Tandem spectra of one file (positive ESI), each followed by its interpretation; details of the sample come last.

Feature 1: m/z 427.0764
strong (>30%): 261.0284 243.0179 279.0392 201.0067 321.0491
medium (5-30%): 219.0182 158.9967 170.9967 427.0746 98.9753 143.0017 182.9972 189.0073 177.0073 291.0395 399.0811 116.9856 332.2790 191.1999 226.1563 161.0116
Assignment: Reads as metal adduct ion. RT = 0.4 min

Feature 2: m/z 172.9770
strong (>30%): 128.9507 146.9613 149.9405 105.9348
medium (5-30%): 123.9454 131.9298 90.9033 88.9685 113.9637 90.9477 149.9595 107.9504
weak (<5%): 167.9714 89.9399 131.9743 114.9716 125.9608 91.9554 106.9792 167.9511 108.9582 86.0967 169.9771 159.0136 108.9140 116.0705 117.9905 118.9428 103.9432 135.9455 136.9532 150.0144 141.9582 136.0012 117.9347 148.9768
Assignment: Reads as inorganic or metal-containing ion. RT = 0.4 min

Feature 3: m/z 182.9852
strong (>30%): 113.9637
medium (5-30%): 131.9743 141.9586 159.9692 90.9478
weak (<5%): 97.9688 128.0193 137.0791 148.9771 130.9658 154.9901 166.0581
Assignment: Reads as inorganic or metal-containing ion. RT = 0.4 min

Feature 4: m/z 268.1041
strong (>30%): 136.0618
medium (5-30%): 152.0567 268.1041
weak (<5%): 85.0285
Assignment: Tentatively Adenosine, Nc1ncnc2c1ncn2C1OC(CO)C(O)C1O (C10H13N5O4, [M+H]+). Class: Purine nucleosides. RT = 0.4 min.
Candidates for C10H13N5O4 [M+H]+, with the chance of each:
Adenosine, Nc1ncnc2c1ncn2C1OC(CO)C(O)C1O, p=0.68
not listed, p=0.32
Peaks:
136.0618 C5H6N5+
152.0567 C5H6N5O+
268.1041 C10H14N5O4+ (precursor)

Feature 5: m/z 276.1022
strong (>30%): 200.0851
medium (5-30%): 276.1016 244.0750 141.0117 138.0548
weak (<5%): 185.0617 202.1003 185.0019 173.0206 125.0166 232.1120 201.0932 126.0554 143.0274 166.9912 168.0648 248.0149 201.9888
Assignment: Tentative formulas, best first: C10H18N3O4S+ 0.09. Neutral losses: CH4O to 244.0750. RT = 0.4 min

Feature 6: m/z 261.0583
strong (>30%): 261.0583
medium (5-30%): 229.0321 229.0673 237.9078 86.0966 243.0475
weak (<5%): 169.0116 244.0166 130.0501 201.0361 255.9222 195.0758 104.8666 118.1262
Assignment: Neutral losses: H2O to 243.0475, CH4O to 229.0321, C2H4O2 to 201.0361. Fragments with one fitting formula: 130.0501 C5H8NO3+. RT = 0.4 min

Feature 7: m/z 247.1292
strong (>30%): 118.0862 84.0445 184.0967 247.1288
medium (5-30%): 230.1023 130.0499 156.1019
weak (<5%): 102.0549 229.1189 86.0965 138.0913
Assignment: [M+H]+ of C10H18N2O5, probably gamma-glutamylvaline, CC(C)C(NC(=O)CCC(N)C(=O)O)C(=O)O. Class: Carboxylic acids and derivatives. RT = 0.5 min.
Candidates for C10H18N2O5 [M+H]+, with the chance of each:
gamma-glutamylvaline, CC(C)C(NC(=O)CCC(N)C(=O)O)C(=O)O, p=0.72
2-amino-5-[[(1S)-1-carboxybutyl]amino]-5-oxopentanoic acid, CCCC(NC(=O)CCC(N)C(=O)O)C(=O)O, p=0.08
not listed, p=0.20
Peaks:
84.0445 C4H6NO+
118.0862 C5H12NO2+ (*NC(C(=O)O)C(C)C)
130.0499 C5H8NO3+ (*C(=O)CCC(N)C(=O)O)
156.1019 C8H14NO2+ loss of C2H5NO3
184.0967 C9H14NO3+ loss of CH5NO2
230.1023 C10H16NO5+ loss of NH3
247.1288 C10H19N2O5+ (precursor)

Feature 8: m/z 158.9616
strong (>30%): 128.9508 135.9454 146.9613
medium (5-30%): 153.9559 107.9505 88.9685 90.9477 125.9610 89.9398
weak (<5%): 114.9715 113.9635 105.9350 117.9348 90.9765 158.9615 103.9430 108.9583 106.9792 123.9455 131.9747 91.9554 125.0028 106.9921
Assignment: Reads as inorganic or metal-containing ion. RT = 0.7 min

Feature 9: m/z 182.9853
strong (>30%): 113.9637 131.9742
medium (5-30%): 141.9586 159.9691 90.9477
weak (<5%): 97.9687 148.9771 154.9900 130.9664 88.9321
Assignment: Reads as inorganic or metal-containing ion. RT = 1.0 min

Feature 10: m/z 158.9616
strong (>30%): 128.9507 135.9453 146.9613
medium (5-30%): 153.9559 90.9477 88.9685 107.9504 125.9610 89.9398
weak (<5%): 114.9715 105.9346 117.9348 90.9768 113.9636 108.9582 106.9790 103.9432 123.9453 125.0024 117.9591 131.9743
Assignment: Reads as inorganic or metal-containing ion. RT = 1.2 min

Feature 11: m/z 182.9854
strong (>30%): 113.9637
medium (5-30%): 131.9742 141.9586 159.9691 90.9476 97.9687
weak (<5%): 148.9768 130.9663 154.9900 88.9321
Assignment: Reads as inorganic or metal-containing ion. RT = 1.6 min

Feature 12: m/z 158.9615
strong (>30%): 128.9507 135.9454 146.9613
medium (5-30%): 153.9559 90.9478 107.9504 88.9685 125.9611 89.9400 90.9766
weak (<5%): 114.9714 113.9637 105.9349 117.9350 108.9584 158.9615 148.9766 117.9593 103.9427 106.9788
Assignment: Reads as inorganic or metal-containing ion. RT = 1.8 min

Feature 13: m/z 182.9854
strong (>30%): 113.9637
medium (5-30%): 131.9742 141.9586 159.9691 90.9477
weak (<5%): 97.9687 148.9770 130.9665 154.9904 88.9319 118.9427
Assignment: Reads as inorganic or metal-containing ion. RT = 2.1 min

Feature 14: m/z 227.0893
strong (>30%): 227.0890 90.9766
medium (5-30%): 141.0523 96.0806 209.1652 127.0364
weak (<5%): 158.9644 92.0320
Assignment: Ion formula C9H16NaO5+; adduct and structure open. This ion alone may not settle the call. RT = 2.5 min

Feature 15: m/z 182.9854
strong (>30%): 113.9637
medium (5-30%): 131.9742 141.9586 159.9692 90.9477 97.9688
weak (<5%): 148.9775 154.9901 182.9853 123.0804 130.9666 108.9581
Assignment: Reads as inorganic or metal-containing ion. RT = 2.5 min

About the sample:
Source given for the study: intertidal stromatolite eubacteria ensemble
MS platform: Q Exactive
Preparation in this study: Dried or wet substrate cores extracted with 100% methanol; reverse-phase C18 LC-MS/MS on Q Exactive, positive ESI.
Sample metadata: method: C18 reverse phase, positive ESI, Q Exactive; core depth: top; material: stromatolite substrate core; extract: methanol (100%); setting: Middle of pool; time: day 1
Study: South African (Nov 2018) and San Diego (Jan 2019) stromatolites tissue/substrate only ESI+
